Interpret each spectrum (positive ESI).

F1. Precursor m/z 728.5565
95.0863 7% C7H11+, 104.1076 5% C5H14NO+, 107.0848 5% C8H11+, 123.1157 6% C9H15+, 125.0059 10%, 126.0066 6%, 177.1609 6%, 184.0735 100% C5H15NO4P+, 184.1064 8%, 189.8546 7%, 207.0659 5%, 211.0833 5%, 220.0150 6% C10H7NO3P+, 226.9580 6%, 247.2471 10%, 306.2943 5%, 309.0355 5%, 332.6534 5%, 335.2476 5%, 337.2761 14% C24H35N+•, 337.3380 10%, 339.2914 7%, 340.2881 7%, 363.2841 6%, 392.2982 6%, 404.7416 5%, 424.2433 5% C19H39NO7P+, 466.0140 5%, 496.8767 5%, 529.3398 5%, 569.2174 5%, 572.4545 5%, 589.5209 8% C38H69O4+ (loss of C3H10NO3P), 691.0547 6%
Interpretation: Ion formula probably C41H79NO7P+. Likely class: Glycerophospholipids. Confidence 0.66. Observed at 503 s.

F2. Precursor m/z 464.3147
96.0928 6%, 133.9898 6%, 155.0060 14%, 156.9493 5%, 210.9861 7%, 213.2015 5%, 239.0893 6%, 251.0402 6%, 261.0697 6%, 292.2981 100% C20H38N+ (loss of C3H9O6P), 293.3052 18%, 298.0508 6%, 300.1371 6%, 310.3086 18% C20H40NO+ (loss of C3H7O5P), 311.3226 12%, 320.1894 6%, 343.8118 6%, 349.3242 5%, 369.2633 6%, 374.2727 4%, 390.2805 10%, 405.1620 6%, 417.0780 5%, 446.3001 10% C23H45NO5P+ (loss of H2O), 462.1559 4%, 464.3119 8% precursor
Interpretation: A weak lead: LPE O-18:2, C23H46NO6P, [M+H]+. This scan alone may not settle the call. Confidence 0.55. Observed at 409 s.

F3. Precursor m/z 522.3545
86.1012 1%, 87.0990 1%, 104.1085 13%, 105.1065 1%, 124.9994 5% C2H6O4P+, 143.0060 1%, 157.0006 1%, 163.0142 4%, 166.0636 2%, 184.0729 100% C5H15NO4P+, 185.0734 4%, 185.9949 1%, 186.0727 2%, 199.0347 1%, 225.0576 1%, 241.9742 1%, 252.9948 1%, 258.1061 2%, 258.8637 1%, 260.1112 1%, 265.2522 2%, 290.8913 1%, 315.8295 1%, 316.9498 1%, 321.1871 1%, 339.2847 8%, 346.3978 2%, 350.8908 1%, 384.8658 1%, 390.8867 1%, 425.0146 1%, 463.2315 2%, 475.2183 1%, 477.1335 1%, 504.3409 7%, 522.3552 12% precursor
Interpretation: Ion formula C26H53NO7P+; adduct and structure open. This scan alone may not settle the call. Confidence 0.97. Observed at 402 s.

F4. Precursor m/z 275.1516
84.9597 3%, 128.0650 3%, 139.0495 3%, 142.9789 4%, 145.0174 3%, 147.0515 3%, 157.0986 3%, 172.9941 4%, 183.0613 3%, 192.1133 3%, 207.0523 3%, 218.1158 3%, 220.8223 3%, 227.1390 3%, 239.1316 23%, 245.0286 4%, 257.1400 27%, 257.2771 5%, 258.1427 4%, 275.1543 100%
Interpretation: Precursor loses H2O to 257.1400, 2 H2O to 239.1316. Observed at 418 s.

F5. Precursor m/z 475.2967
117.9592 5%, 147.1127 5%, 167.0184 7%, 211.0224 5%, 219.0864 6%, 219.9909 5%, 251.0449 65%, 252.0519 13%, 307.1097 100% C16H20O4P+ (loss of C12H24), 308.1219 6%, 309.1157 8%, 326.0146 5%, 355.1470 5%, 363.1714 90% C20H28O4P+ (loss of C8H16), 364.1760 9%, 419.2365 16%
Interpretation: Tentatively bis(2,4-ditert-butylphenyl) hydrogen phosphate, CC(C)(C)c1ccc(OP(=O)(O)Oc2ccc(C(C)(C)C)cc2C(C)(C)C)c(C(C)(C)C)c1 (C28H43O4P, [M+H]+). This scan alone may not settle the call. Confidence 0.65. Observed at 492 s.
Possible structures for C28H43O4P [M+H]+ (probability): bis(2,4-ditert-butylphenyl) hydrogen phosphate, CC(C)(C)c1ccc(OP(=O)(O)Oc2ccc(C(C)(C)C)cc2C(C)(C)C)c(C(C)(C)C)c1: 0.65; other: 0.35

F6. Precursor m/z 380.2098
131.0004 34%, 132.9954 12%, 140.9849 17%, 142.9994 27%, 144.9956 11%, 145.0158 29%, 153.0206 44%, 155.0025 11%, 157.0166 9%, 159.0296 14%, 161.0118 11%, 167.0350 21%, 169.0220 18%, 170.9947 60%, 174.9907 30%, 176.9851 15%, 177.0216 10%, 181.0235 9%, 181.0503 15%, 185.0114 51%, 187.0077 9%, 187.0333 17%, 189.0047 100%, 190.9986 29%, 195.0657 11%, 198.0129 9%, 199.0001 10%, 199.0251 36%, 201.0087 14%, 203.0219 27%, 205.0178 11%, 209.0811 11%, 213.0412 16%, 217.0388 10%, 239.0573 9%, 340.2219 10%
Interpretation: Likely metal adduct ion. Confidence 0.60. Observed at 513 s.

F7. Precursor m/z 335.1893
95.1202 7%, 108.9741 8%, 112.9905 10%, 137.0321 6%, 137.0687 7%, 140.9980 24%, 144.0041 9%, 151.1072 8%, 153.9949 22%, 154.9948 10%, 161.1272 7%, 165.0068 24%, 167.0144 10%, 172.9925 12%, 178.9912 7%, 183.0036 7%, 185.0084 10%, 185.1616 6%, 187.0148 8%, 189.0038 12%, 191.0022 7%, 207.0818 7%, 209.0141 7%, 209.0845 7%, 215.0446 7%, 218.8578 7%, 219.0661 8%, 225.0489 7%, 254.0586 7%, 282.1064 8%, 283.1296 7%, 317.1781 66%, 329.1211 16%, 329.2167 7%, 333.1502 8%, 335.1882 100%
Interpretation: Precursor loses H2O to 317.1781. Low-mass fragments fit 151.1072 C5H15N2O3+. Observed at 463 s.

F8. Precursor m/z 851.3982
139.0359 5% C5H8NaO3+, 156.9874 7%, 157.0973 4%, 184.1530 3%, 185.0939 4% C11H14NaO+, 200.1390 4%, 211.1452 4%, 216.1356 4%, 226.1189 12% C12H18O4+•, 241.9176 4%, 312.3041 4%, 321.1679 4%, 327.1681 5%, 335.1941 3%, 340.2454 4%, 372.1560 4%, 400.1616 3%, 404.0159 5%, 409.8166 4%, 426.2010 4%, 437.1922 100% C24H30NaO6+, 438.1988 34%, 439.1976 6%, 456.2612 7%, 492.9374 4%, 536.9917 4%, 584.3255 4%, 595.2014 3%, 648.5891 4%, 656.7288 4%, 675.4411 4%, 696.4213 4%, 703.6592 6%, 710.8038 3%, 730.7369 4%, 740.3716 3%
Interpretation: Ion formula probably C48H60NaO12+. This scan alone may not settle the call. Confidence 0.77. Observed at 350 s.

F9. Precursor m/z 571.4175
155.0157 7%, 156.9916 6%, 167.9825 5%, 192.9182 6%, 221.0289 6%, 258.0793 7%, 264.9477 5%, 274.8647 5%, 287.1478 5% C14H23O6+, 293.1685 15%, 297.2018 100% C15H30NaO4+, 298.2061 25%, 313.1674 5%, 354.0840 5%, 357.1301 5%, 371.9680 7%, 381.1406 5%, 382.0245 5%, 384.0197 6%, 385.3467 7% C27H45O+ (loss of C3H15NaO7), 391.0828 5%, 396.0475 8%, 411.1359 7%, 423.0815 5%, 428.4896 5%, 441.0584 7%, 467.0834 8%, 468.4711 8%, 479.1730 5%, 480.1596 6%, 485.9375 6%, 515.0289 6%
Interpretation: Ion formula C30H60NaO8+; adduct and structure open. This scan alone may not settle the call. Confidence 0.96. Observed at 389 s.

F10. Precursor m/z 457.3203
107.0816 6%, 118.9889 7%, 122.0044 7%, 152.1091 6%, 177.0126 6%, 227.0821 6%, 239.1346 14%, 240.1392 10%, 257.1441 37%, 258.9984 5%, 269.1980 6%, 275.1528 100% C19H19N2+ (loss of C12H22O), 275.2992 5%, 276.1594 8%, 291.0136 5%, 292.9748 7%, 293.1274 7%, 293.1634 18% C19H21N2O+ (loss of C12H20), 300.0904 7%, 300.7422 6%, 303.8210 6%, 306.9963 5%, 309.1700 5%, 311.1725 11%, 312.2009 6%, 326.0010 5%, 333.0772 5%, 337.1969 9%, 391.1013 5%, 399.7823 6%, 414.0830 6%
Interpretation: Ion formula probably C31H41N2O+. Confidence 0.52. Observed at 419 s.

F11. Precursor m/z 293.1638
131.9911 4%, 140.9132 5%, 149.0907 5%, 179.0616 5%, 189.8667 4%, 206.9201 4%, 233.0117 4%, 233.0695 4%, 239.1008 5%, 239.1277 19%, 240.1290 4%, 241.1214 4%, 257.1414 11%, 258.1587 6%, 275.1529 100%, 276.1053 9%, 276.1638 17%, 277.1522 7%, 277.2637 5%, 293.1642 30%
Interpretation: Precursor loses H2O to 275.1529. Formula candidates: C19H21N2O+ 0.82. If right, neutral C19H20N2O, [M+H]+. Observed at 419 s.

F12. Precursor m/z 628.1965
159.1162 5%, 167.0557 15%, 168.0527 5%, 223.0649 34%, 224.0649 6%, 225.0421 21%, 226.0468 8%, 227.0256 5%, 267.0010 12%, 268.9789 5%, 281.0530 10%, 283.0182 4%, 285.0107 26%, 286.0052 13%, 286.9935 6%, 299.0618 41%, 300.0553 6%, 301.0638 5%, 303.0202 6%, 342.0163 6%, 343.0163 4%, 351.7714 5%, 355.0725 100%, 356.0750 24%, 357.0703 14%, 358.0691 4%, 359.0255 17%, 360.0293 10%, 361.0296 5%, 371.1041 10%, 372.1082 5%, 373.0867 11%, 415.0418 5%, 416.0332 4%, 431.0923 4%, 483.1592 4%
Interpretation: Likely siloxane background ion. Confidence 0.95. Observed at 544 s.

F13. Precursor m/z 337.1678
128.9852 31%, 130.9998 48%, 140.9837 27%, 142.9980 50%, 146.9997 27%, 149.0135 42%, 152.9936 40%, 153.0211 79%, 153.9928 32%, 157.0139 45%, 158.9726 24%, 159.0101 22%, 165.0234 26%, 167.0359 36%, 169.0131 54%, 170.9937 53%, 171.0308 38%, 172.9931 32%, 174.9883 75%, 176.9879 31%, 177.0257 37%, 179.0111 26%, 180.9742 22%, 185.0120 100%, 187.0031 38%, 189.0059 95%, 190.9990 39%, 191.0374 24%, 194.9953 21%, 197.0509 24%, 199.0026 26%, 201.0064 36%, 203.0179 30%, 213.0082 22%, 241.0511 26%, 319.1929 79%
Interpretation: Likely metal adduct ion. This scan alone may not settle the call. Confidence 0.51. Observed at 486 s.

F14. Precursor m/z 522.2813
95.1005 4%, 98.9834 3%, 110.1051 5%, 124.9989 16% C2H6O4P+, 125.0429 4%, 136.9165 4%, 147.1115 4%, 151.1523 4%, 155.0047 6%, 161.1377 7%, 173.1371 3%, 179.1819 4%, 184.0729 100% C5H15NO4P+, 185.0849 6%, 186.0781 4%, 186.9933 5%, 195.0144 5%, 212.9567 4%, 224.9416 4%, 229.0403 4%, 233.9521 4%, 242.0424 5% C6H13NO7P+, 261.0451 5%, 263.2448 8%, 267.0551 3%, 324.9316 4%, 337.2740 45% C21H37O3+ (loss of C3H8NO6P), 338.2801 7%, 350.2636 6%, 351.2724 6% C18H39O6+ (loss of C6H6NO3P), 355.2115 4% C19H31O6+ (loss of C5H14NO3P), 378.9963 4%, 380.9448 3%, 386.1640 3%, 431.0482 3%, 449.1284 3%
Interpretation: C24H45NO9P+; most likely C24H44NO9P as [M+H]+. No structure assigned. Likely class: Glycerophospholipids. Confidence 0.81. Observed at 374 s.

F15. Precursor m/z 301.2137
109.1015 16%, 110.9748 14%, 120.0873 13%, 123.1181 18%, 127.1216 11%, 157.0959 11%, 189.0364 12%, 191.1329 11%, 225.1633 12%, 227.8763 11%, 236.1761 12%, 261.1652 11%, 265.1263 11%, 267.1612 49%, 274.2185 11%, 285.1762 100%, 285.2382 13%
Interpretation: Ion formula probably C18H30NaO2+. This scan alone may not settle the call. Some main peaks are unassigned, so the spectrum may be mixed. Observed at 462 s.

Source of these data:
Organism or sample type: Homo sapiens
Instrument: maXis
Material: breast milk
Method: positive ESI, C18 RP-UPLC, maXis Impact, 10 uL injection
Extract: methanol-water (4:1)
Clinical group: healthy
Repository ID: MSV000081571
